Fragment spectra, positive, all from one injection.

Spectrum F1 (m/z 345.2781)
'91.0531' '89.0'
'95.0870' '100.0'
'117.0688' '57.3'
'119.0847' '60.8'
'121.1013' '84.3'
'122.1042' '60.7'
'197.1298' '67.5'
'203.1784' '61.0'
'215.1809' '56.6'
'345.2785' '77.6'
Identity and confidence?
Main product ions: 203.1784 C15H23+, 121.1013 C9H13+, 119.0847 C9H11+, 117.0688 C9H9+. The ion is C23H37O2+.

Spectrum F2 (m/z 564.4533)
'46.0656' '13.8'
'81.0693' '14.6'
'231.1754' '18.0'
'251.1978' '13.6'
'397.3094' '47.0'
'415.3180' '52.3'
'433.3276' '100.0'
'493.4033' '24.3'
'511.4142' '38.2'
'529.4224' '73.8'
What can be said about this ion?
By mass alone: 81.0693 C6H9+, 46.0656 C2H8N+.

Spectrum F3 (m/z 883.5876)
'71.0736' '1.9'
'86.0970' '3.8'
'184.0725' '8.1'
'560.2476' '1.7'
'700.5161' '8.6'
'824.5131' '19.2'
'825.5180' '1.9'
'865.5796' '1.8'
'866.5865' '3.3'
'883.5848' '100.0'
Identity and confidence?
Mass differences fit C3H9N to 824.5131. By mass alone: 86.0970 C5H12N+.

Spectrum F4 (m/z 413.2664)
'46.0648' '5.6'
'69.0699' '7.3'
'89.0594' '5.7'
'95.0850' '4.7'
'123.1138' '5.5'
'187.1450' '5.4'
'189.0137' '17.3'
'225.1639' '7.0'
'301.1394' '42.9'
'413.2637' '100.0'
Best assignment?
Fragment formulas: 301.1394 C16H22NaO4+, 225.1639 C17H21+, 95.0850 C7H11+, 69.0699 C5H9+. [M+Na]+ of C24H38O4; a weak lead is Dioctyl Phthalate, CCCCCCCCOC(=O)c1ccccc1C(=O)OCCCCCCCC or something close to it. Class: Benzene and substituted derivatives. Estimated probability 0.56.
Ranked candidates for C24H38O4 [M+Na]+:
56% Dioctyl Phthalate, CCCCCCCCOC(=O)c1ccccc1C(=O)OCCCCCCCC
8% Diisooctyl phthalate, CC(C)CCCCCOC(=O)c1ccccc1C(=O)OCCCCCC(C)C
36% none of these

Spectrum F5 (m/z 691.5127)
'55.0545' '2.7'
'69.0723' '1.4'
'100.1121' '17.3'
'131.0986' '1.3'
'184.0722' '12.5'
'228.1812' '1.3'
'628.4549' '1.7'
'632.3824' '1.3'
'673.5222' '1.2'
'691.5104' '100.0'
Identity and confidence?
By mass alone: 100.1121 C6H14N+, 55.0545 C4H7+.

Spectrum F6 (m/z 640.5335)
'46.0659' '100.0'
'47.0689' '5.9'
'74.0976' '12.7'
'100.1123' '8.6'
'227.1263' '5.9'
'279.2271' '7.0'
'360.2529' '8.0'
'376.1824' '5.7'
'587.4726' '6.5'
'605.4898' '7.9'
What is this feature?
By mass alone: 100.1123 C6H14N+, 46.0659 C2H8N+.

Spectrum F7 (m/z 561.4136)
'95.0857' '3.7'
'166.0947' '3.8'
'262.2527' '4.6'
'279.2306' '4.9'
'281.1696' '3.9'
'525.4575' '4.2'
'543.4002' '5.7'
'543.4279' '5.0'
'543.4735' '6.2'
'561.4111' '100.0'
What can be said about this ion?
By mass alone: 95.0857 C7H11+.

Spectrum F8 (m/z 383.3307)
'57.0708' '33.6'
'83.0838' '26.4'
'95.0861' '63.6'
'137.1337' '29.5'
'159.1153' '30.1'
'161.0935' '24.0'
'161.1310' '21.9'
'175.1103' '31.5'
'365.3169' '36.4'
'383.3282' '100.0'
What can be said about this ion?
The ion is C27H43O+.

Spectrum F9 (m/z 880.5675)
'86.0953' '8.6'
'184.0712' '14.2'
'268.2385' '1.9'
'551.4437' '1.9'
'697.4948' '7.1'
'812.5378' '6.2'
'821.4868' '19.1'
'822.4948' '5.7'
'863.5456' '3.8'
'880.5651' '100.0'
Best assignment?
Mass differences fit NH3 to 863.5456. Fragment formulas: 863.5456 C48H80O11P+, 822.4948 C44H73NO11P+, 697.4948 C43H70O5P+, 86.0953 C5H12N+. Tentative composition C48H83NO11P+.

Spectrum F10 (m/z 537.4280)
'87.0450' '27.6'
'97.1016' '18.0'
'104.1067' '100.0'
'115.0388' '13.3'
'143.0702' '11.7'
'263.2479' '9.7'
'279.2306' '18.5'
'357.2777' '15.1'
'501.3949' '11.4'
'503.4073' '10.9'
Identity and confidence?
By mass alone: 143.0702 C7H11O3+, 115.0388 C5H7O3+, 104.1067 C5H14NO+, 97.1016 C7H13+.

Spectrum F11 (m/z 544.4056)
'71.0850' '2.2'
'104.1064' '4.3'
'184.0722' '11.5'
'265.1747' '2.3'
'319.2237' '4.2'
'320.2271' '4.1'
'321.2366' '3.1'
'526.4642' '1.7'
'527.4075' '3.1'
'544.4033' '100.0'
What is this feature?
By mass alone: 104.1064 C5H14NO+, 71.0850 C5H11+.

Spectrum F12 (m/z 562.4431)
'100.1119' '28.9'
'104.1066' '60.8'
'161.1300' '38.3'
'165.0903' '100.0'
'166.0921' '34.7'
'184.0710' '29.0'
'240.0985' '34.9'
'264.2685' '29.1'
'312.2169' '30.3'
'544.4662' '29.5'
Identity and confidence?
By mass alone: 104.1066 C5H14NO+, 100.1119 C6H14N+.

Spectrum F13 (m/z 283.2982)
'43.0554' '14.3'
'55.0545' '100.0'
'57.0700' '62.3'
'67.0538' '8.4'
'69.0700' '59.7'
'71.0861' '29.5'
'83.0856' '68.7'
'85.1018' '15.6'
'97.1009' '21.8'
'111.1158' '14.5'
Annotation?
Peaks explained: 83.0856 C6H11+, 55.0545 C4H7+. Ion C19H39O+, likely [M+H]+ of C19H38O; structure open. Estimated probability 0.89.

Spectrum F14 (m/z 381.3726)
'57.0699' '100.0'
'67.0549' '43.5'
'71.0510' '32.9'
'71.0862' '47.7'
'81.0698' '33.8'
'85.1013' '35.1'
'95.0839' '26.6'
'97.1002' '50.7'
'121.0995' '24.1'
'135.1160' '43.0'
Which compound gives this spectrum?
Fragment formulas: 97.1002 C7H13+, 71.0862 C5H11+, 67.0549 C5H7+, 57.0699 C4H9+. Tentative composition C25H49O2+. Estimated probability 0.54.

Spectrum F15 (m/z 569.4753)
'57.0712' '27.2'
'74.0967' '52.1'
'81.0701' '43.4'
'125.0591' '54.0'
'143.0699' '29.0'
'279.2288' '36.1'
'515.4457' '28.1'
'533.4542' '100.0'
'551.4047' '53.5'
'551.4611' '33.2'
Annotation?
Mass differences fit 2 H2O to 533.4542, 3 H2O to 515.4457. Peaks explained: 533.4542 C34H61O4+, 515.4457 C34H59O3+, 143.0699 C7H11O3+, 125.0591 C7H9O2+, 81.0701 C6H9+. Ion C34H65O6+, likely [M+H]+ of C34H64O6; structure open. Estimated probability 0.70.

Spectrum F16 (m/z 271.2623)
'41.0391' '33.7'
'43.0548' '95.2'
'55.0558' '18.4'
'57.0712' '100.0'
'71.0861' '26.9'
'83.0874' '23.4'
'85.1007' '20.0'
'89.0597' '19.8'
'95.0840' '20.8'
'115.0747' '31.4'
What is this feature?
Main product ions: 115.0747 C6H11O2+, 85.1007 C6H13+, 71.0861 C5H11+, 43.0548 C3H7+, 41.0391 C3H5+. Ion C17H35O2+, likely [M+H]+ of C17H34O2; structure open. Estimated probability 0.76.

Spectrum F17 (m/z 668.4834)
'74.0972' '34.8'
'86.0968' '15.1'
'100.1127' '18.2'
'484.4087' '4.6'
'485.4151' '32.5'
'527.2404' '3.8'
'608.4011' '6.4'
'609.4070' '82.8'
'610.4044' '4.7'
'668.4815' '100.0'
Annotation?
By mass alone: 100.1127 C6H14N+, 86.0968 C5H12N+, 74.0972 C4H12N+.

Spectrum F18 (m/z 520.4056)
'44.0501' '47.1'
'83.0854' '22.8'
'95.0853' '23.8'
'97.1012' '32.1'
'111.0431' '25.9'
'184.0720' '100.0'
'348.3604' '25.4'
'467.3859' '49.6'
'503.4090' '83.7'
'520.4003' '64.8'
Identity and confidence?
By mass alone: 97.1012 C7H13+, 95.0853 C7H11+, 83.0854 C6H11+, 44.0501 C2H6N+.

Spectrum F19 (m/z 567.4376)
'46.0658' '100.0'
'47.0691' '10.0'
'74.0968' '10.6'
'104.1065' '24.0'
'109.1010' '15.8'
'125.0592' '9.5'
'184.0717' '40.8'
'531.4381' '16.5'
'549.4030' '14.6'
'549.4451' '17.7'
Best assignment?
By mass alone: 109.1010 C8H13+, 104.1065 C5H14NO+, 74.0968 C4H12N+, 46.0658 C2H8N+.

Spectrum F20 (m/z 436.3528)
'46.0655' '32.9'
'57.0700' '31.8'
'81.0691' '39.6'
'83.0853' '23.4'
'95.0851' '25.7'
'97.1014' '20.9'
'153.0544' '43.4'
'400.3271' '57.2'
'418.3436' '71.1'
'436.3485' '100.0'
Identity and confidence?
Mass differences fit H2O to 418.3436. By mass alone: 97.1014 C7H13+, 95.0851 C7H11+, 83.0853 C6H11+, 81.0691 C6H9+, 57.0700 C4H9+, 46.0655 C2H8N+.

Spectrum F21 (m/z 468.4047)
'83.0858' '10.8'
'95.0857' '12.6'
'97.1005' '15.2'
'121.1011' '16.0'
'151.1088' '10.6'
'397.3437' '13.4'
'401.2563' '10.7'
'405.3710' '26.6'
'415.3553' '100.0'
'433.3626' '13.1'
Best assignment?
Ranked ion formulas (unconfirmed): C28H54NO4+ 0.57. Top candidate: [M+H]+ of C28H53NO4. Under C28H54NO4+: fragment formulas: 415.3553 C28H47O2+, 405.3710 C27H49O2+.

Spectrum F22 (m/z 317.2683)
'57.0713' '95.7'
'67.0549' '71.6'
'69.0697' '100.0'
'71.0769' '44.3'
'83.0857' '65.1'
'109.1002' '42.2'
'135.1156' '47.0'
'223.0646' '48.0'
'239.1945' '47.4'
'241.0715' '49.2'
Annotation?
Assigned ions: 109.1002 C8H13+, 83.0857 C6H11+, 69.0697 C5H9+, 67.0549 C5H7+. The ion is C18H37O4+.

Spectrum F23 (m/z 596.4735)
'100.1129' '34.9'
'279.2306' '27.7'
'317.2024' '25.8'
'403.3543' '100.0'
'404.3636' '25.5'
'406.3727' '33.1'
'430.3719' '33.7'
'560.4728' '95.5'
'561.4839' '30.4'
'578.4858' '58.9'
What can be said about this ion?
Not annotated.

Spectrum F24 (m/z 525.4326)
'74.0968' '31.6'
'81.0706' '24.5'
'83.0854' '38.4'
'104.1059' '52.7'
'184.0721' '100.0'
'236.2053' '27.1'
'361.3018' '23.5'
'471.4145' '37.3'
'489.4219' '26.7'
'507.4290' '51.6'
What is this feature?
By mass alone: 83.0854 C6H11+, 81.0706 C6H9+, 74.0968 C4H12N+.

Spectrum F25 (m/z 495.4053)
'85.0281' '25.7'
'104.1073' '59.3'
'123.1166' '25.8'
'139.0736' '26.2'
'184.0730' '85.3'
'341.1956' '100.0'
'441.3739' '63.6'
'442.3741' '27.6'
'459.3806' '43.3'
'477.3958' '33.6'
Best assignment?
Mass differences fit H2O to 477.3958, 3 H2O to 441.3739. By mass alone: 123.1166 C9H15+, 104.1073 C5H14NO+, 85.0281 C4H5O2+.

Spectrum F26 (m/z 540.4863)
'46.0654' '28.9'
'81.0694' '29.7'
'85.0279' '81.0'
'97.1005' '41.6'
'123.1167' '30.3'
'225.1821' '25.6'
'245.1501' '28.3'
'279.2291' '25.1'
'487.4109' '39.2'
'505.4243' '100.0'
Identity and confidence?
By mass alone: 123.1167 C9H15+, 97.1005 C7H13+, 85.0279 C4H5O2+, 81.0694 C6H9+, 46.0654 C2H8N+.

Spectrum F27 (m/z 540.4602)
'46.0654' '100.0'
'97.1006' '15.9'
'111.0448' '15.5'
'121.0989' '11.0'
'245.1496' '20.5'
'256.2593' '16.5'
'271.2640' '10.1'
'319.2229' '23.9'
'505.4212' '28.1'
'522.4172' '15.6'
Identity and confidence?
Fragment formulas: 271.2640 C17H35O2+, 111.0448 C6H7O2+, 97.1006 C7H13+, 46.0654 C2H8N+. Tentative composition C32H62NO5+. Estimated probability 0.54.

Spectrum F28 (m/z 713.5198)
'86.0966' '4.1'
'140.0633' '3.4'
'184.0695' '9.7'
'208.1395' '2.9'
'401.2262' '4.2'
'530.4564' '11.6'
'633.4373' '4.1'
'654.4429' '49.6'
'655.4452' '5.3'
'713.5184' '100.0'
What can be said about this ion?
Fragments: 654.4429 C34H66NNaO7P+, 86.0966 C5H12N+. A weak lead: SM 32:1;O3, C37H75N2O7P, [M+Na]+. Estimated probability 0.64.

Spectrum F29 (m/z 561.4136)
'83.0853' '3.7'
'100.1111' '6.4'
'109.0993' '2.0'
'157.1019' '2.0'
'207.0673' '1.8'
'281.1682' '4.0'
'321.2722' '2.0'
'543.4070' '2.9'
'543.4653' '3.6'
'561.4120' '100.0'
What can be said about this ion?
By mass alone: 100.1111 C6H14N+, 83.0853 C6H11+.

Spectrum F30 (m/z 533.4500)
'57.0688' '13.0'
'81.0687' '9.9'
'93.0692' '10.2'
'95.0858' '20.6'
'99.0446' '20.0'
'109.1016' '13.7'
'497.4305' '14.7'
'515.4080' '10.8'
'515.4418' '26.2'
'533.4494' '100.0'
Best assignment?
Mass differences fit H2O to 515.4418, 2 H2O to 497.4305. By mass alone: 109.1016 C8H13+, 99.0446 C5H7O2+, 95.0858 C7H11+, 93.0692 C7H9+. Ranked ion formulas (unconfirmed): C29H61N2O6+ 0.41.

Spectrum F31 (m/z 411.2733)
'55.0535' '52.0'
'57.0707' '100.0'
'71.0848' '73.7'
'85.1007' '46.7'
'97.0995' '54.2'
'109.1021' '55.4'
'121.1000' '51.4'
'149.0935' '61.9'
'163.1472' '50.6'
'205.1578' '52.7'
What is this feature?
Fragment formulas: 205.1578 C14H21O+, 71.0848 C5H11+, 57.0707 C4H9+. Tentative composition C23H39O6+.

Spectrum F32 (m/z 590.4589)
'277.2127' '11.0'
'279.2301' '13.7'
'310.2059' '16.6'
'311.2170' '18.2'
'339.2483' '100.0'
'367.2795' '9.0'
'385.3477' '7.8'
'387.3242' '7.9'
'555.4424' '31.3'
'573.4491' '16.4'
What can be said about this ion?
No annotation.

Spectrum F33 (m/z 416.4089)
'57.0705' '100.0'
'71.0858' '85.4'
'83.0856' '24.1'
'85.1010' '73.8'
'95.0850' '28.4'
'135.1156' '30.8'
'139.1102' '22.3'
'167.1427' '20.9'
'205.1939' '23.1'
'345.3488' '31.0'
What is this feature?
Ranked ion formulas (unconfirmed): C25H54NO3+ 0.72. Under C25H54NO3+: assigned ions: 135.1156 C10H15+, 85.1010 C6H13+, 71.0858 C5H11+, 57.0705 C4H9+.

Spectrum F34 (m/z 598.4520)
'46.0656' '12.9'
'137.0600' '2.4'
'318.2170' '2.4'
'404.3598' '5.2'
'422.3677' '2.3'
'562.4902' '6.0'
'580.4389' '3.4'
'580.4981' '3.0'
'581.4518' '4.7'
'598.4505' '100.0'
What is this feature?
By mass alone: 137.0600 C8H9O2+, 46.0656 C2H8N+.

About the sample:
Source: Homo sapiens
MS platform: 6545 Q-TOF LC/MS
Data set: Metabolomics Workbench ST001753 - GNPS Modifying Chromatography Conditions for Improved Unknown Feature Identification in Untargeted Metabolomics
